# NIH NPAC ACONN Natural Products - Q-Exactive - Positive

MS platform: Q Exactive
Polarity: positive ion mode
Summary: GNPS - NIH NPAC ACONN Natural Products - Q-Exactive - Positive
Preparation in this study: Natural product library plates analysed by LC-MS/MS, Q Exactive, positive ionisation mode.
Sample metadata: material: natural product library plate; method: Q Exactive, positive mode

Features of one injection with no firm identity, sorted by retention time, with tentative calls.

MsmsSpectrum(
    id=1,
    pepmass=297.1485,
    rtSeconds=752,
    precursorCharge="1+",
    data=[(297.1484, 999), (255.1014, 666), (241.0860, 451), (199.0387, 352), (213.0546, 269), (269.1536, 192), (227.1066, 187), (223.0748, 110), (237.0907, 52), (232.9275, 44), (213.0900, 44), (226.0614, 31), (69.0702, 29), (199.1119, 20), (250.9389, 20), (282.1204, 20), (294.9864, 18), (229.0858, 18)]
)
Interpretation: Likely formula C19H20O3 ([M+H]+, ion C19H21O3+). Likely class: Coumarins and derivatives. Estimated probability 0.78.
Annotated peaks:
  69.0702: C5H9+
  199.0387: C12H7O3+ (loss of C7H14)
  213.0546: C13H9O3+ (loss of C6H12)
  213.0900: C14H13O2+ (loss of C5H8O)
  223.0748: C15H11O2+ (loss of C4H10O)
  227.1066: C15H15O2+ (loss of C4H6O)
  237.0907: C16H13O2+ (loss of C3H8O)
  241.0860: C15H13O3+ (loss of C4H8)
  255.1014: C16H15O3+ (loss of C3H6)
  269.1536: C18H21O2+ (loss of CO)
  297.1484: C19H21O3+ precursor

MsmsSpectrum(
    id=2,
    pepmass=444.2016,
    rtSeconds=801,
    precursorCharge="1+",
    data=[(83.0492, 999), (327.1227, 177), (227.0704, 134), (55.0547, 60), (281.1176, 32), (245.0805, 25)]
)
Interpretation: Tentatively Calipteryxin, CC=C(C)C(=O)OC1C(OC(=O)C=C(C)C)c2c(ccc3ccc(=O)oc23)OC1(C)C or a related isomer (C24H26O7, [M+NH4]+). Likely class: Coumarins and derivatives. Estimated probability 0.51.
Annotated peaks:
  55.0547: C4H7+
  83.0492: C5H7O+
  227.0704: C14H11O3+
  327.1227: C19H19O5+
Candidates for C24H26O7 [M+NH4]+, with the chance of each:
  CC=C(C)C(=O)OC1c2c(ccc3ccc(=O)oc23)OC(C)(C)C1OC(=O)C(C)=CC (0.25)
  CC(C)=CC(=O)OC1c2c(ccc3ccc(=O)oc23)OC(C)(C)C1OC(=O)C=C(C)C (0.07)
  CC=C(C)C(=O)OC1c2c(ccc3ccc(=O)oc23)OC(C)(C)C1OC(=O)C=C(C)C (0.06)
  Calipteryxin, CC=C(C)C(=O)OC1C(OC(=O)C=C(C)C)c2c(ccc3ccc(=O)oc23)OC1(C)C (0.05)
  Decursidin, CC(C)=CC(=O)OC1c2cc3ccc(=O)oc3cc2OC(C)(C)C1OC(=O)C=C(C)C (0.03)
  something else (0.54)

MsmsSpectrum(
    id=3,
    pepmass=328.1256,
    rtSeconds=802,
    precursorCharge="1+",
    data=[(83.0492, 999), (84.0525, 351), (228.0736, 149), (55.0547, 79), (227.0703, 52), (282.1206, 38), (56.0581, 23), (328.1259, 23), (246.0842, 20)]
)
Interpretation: Tentative composition C19H19O5+. The selected precursor is its M+1 isotope peak. Estimated probability 0.88.

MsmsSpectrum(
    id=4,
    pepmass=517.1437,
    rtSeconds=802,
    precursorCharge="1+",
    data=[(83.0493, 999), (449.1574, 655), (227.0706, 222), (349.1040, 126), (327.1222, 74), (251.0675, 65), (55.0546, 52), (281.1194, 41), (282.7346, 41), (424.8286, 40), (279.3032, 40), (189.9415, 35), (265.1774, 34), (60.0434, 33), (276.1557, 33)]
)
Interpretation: Small ions: 83.0493 C5H7O+, 55.0546 C4H7+. Formula: undetermined. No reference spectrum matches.

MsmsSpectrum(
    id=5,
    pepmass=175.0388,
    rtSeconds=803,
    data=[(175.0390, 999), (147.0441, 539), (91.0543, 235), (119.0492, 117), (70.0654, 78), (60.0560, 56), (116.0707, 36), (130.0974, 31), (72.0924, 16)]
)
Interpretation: Precursor loses CO to 147.0441. Small ions: 70.0654 C4H8N+. Formula: undetermined. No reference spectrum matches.

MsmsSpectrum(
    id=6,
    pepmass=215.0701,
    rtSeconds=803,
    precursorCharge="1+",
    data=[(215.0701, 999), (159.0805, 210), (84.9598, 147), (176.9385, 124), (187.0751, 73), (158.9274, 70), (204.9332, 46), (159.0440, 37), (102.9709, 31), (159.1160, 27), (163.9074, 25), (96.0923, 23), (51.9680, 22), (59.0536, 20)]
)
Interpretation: Ion formula C13H11O3+; adduct and structure open. This scan alone may not settle the call.

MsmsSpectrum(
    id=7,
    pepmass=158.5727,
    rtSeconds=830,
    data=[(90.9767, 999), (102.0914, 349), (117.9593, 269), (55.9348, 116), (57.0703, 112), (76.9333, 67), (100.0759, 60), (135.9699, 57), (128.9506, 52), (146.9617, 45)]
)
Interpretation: Reads as inorganic or metal-containing ion. Estimated probability 0.80.

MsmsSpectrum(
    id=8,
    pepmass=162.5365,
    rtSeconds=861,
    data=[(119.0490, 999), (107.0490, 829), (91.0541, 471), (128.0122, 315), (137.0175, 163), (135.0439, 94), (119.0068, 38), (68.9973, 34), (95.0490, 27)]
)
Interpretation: Formula: undetermined. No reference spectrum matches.

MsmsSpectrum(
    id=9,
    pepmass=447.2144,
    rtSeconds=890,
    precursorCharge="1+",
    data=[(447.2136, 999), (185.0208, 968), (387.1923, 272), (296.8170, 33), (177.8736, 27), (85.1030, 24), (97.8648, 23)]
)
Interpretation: Tentative composition C26H32NaO5+. Estimated probability 0.72.
Annotated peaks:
  185.0208: C9H6NaO3+
  387.1923: C24H28NaO3+ (loss of C2H4O2)
  447.2136: C26H32NaO5+ precursor
Candidates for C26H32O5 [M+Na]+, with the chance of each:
  C=C1CCC(OC(C)=O)C(C)(C)C1CCC(C)=CCOc1ccc2ccc(=O)oc2c1 (0.05)
  CC(=O)OC1CC=C(C)C(CCC(C)=CCOc2ccc3oc(=O)ccc3c2)C1(C)C (0.04)
  CC(=O)OC(CC=C(C)C)C(C)=CCCC(C)=CCOc1cccc2ccc(=O)oc12 (in silico) (0.03)
  something else (0.88)

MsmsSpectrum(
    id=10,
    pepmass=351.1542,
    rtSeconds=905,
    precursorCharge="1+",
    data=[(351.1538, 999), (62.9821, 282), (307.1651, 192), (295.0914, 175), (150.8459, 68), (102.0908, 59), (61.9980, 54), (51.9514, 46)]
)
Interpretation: Precursor loses CO2 to 307.1651, C4H8 to 295.0914. Formula: undetermined. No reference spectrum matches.
